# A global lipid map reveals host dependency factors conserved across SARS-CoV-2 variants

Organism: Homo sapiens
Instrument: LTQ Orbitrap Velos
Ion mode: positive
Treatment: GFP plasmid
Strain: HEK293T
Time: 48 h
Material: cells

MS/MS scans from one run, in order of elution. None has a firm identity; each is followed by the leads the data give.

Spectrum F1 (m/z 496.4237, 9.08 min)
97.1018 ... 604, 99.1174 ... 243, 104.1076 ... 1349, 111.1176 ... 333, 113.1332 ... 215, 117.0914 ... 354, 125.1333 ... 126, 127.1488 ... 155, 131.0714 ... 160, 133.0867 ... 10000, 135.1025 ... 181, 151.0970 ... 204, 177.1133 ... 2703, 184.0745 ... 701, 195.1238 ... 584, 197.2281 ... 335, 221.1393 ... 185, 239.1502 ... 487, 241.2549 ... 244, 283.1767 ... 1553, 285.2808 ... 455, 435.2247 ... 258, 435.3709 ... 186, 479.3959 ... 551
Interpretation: Tentatively 3,6,9,12,15,18-Hexaoxadotriacontan-1-ol, CCCCCCCCCCCCCCOCCOCCOCCOCCOCCOCCO or a related isomer (C26H54O7, [M+NH4]+). Likely class: Organooxygen compounds.
Peak formulas, by exact mass: m/z 479.3959 C26H55O7+ loss of NH3; m/z 283.1767 C12H27O7+; m/z 239.1502 C10H23O6+; m/z 195.1238 C8H19O5+; m/z 97.1018 C7H13+
Ranked candidates for C26H54O7 [M+NH4]+: 3,6,9,12,15,18-Hexaoxadotriacontan-1-ol, CCCCCCCCCCCCCCOCCOCCOCCOCCOCCOCCO: 0.41; CCCCCCCCCCCCC(C)OCCOCCOCCOCCOCCOCCO (in silico): 0.07; none of these: 0.52

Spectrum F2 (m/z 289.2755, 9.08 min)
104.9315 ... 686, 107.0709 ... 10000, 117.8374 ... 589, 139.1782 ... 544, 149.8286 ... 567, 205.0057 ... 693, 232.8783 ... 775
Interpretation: Tentative composition C17H37O3+. A better scan would help confirm this.
Peak formulas, by exact mass: m/z 107.0709 C4H11O3+
Ranked candidates for C17H36O3 [M+H]+: 2-[2-(11-methyldodecoxy)ethoxy]ethanol, CC(C)CCCCCCCCCCOCCOCCO: 0.14; 2-(2-tridecoxyethoxy)ethanol, CCCCCCCCCCCCCOCCOCCO: 0.08; 2-(2-tridecan-5-yloxyethoxy)ethanol, CCCCCCCCC(CCCC)OCCOCCO: 0.04; 2-(2-tridecan-6-yloxyethoxy)ethanol, CCCCCCCC(CCCCC)OCCOCCO: 0.03; 2-(2-tridecan-3-yloxyethoxy)ethanol, CCCCCCCCCCC(CC)OCCOCCO: 0.03; none of these: 0.68

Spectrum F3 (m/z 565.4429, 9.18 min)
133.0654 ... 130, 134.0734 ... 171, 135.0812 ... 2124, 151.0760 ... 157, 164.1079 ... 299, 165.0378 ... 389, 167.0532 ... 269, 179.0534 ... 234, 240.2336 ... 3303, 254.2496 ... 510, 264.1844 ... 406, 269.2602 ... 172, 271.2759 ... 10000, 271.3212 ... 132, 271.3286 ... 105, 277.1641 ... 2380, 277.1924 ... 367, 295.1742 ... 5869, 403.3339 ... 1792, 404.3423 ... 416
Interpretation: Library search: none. Tentative formulas, best first: C33H61N2O3S+ (96% of fragment height). If right, neutral C33H60N2O3S, [M+H]+. If C33H61N2O3S+: main product ions: 403.3339 C25H43N2O2+, 295.1742 C17H27O2S+, 277.1641 C17H25OS+, 271.2759 C16H35N2O+, 254.2496 C16H32NO+, 240.2336 C15H30NO+, 135.0812 C9H11O+.

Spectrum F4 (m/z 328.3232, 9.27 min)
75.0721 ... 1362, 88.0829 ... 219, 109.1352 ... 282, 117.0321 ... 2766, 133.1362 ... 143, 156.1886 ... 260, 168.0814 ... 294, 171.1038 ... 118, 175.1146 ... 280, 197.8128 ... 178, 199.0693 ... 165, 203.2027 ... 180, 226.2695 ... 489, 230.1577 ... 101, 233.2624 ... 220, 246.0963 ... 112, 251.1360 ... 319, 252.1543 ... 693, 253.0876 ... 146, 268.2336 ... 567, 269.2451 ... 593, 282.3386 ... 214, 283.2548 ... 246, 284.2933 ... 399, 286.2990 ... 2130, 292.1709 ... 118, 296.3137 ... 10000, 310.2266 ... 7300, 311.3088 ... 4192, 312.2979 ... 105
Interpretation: Tentative composition C20H42NO2+. Much of the strong signal is not assigned to this ion.

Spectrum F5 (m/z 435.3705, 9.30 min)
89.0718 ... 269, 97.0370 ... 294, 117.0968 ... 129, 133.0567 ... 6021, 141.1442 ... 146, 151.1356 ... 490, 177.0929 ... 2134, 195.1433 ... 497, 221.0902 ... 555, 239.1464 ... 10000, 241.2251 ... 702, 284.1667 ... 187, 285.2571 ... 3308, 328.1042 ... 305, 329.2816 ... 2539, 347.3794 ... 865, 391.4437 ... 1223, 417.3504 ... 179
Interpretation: Composition C24H51O6+; not identified further. A better scan would help confirm this. Much of the strong signal is not assigned to this ion.

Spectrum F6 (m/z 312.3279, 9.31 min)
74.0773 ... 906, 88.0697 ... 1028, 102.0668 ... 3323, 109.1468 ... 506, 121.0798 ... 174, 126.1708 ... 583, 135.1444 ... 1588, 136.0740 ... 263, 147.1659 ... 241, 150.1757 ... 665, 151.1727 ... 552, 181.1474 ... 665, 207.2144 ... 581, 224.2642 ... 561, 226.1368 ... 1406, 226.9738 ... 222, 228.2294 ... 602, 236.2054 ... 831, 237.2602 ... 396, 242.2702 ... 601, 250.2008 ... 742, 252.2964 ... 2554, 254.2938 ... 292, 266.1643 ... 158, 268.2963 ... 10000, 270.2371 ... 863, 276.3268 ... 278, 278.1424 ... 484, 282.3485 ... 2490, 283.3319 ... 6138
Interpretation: Tentative composition C20H42NO+. A better scan would help confirm this. Much of the strong signal is not assigned to this ion.

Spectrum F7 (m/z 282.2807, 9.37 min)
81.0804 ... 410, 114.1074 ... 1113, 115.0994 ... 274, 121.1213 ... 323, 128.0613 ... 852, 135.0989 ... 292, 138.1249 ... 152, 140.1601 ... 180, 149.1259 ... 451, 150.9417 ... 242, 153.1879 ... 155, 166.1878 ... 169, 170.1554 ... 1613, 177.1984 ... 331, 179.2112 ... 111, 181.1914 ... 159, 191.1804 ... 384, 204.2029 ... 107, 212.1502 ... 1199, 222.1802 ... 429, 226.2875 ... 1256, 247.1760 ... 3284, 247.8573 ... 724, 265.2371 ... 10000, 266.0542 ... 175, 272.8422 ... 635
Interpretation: Tentative composition C18H36NO+. Much of the strong signal is not assigned to this ion.

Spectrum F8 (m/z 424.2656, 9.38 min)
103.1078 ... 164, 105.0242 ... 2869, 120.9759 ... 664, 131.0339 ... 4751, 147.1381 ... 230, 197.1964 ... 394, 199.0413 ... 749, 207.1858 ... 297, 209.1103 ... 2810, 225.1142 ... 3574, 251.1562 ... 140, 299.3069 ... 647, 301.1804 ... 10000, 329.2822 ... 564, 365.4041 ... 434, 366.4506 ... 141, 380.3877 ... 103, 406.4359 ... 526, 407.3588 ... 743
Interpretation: Composition C30H34NO+; not identified further. A better scan would help confirm this.

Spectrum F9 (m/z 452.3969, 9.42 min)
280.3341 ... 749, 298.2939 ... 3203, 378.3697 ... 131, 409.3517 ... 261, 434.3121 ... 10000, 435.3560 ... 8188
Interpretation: Composition C24H54NO6+; not identified further. A better scan would help confirm this.

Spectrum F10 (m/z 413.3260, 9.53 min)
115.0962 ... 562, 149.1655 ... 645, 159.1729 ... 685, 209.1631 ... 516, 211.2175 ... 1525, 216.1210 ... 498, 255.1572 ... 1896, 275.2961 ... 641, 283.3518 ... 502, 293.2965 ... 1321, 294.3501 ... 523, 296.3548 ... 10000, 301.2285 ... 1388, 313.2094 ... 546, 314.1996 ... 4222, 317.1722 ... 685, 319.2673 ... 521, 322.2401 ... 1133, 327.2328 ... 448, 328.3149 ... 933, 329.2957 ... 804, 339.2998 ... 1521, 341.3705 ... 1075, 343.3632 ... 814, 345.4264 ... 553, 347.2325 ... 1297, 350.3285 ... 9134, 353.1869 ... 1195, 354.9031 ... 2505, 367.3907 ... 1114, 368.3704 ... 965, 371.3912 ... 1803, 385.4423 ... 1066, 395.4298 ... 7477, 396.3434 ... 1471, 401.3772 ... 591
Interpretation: Composition C22H46NaO5+; not identified further. Another ion of the same compound would help confirm this. Much of the strong signal is not assigned to this ion.

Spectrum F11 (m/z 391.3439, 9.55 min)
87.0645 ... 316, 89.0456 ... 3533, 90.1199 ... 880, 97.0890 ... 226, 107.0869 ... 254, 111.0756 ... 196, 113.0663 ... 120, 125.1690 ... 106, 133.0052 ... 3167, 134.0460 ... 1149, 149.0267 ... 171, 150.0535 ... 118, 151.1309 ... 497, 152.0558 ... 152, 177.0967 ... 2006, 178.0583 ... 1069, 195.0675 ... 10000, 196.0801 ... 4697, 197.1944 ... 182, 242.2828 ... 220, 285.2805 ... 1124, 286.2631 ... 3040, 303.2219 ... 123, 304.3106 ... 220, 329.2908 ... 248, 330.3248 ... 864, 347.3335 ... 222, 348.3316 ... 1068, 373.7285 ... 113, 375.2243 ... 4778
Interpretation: Composition C22H47O5+; not identified further. A better scan would help confirm this. Much of the strong signal is not assigned to this ion.

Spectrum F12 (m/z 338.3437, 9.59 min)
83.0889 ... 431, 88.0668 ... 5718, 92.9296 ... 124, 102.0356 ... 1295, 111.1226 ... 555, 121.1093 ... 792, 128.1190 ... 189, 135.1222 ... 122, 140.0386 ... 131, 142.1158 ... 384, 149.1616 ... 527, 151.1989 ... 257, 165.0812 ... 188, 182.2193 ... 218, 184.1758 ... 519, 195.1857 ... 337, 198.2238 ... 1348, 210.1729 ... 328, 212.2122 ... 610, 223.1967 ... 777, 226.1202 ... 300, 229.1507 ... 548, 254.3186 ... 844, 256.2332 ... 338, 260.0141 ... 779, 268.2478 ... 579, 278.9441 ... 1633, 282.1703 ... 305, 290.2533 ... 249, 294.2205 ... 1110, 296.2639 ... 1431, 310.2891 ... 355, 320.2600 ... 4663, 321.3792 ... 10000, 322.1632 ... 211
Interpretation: Tentative composition C22H44NO+. A better scan would help confirm this. Much of the strong signal is not assigned to this ion.

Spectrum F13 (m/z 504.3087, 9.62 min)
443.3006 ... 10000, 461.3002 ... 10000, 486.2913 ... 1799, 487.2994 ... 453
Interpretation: Tentative composition C23H48NNaO7P+. A better scan would help confirm this.

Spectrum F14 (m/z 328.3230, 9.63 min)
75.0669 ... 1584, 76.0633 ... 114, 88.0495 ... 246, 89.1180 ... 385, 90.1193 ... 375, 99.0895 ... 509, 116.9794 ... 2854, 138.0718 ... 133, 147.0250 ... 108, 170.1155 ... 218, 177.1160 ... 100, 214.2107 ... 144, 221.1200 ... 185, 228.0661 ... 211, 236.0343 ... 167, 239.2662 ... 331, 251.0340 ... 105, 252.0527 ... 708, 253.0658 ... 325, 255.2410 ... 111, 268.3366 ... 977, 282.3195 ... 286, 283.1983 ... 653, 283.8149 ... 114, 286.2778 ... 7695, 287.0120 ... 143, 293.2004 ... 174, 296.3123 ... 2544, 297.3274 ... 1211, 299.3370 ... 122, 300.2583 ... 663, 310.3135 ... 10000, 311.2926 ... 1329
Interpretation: Composition C20H42NO2+; not identified further. Much of the strong signal is not assigned to this ion.

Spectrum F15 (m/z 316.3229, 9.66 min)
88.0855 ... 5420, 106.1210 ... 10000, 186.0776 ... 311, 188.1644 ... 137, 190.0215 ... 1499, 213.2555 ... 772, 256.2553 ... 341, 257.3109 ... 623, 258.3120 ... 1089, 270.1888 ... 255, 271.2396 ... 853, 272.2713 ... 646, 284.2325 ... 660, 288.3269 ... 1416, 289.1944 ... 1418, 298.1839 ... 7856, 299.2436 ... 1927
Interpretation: Tentative composition C19H42NO2+. Much of the strong signal is not assigned to this ion.

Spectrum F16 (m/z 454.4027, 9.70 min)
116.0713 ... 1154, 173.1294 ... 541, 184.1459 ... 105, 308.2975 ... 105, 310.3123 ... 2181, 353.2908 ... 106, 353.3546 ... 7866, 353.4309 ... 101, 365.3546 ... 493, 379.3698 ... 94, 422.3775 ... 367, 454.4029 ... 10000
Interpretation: Tentative composition C26H52N3O3+.
Peak formulas, by exact mass: m/z 454.4029 precursor; m/z 422.3775 C25H48N3O2+ loss of CH4O; m/z 365.3546 C23H45N2O+ loss of C3H7NO2; m/z 353.3546 C22H45N2O+; m/z 310.3123 C20H40NO+; m/z 173.1294 C8H17N2O2+; m/z 116.0713 C5H10NO2+
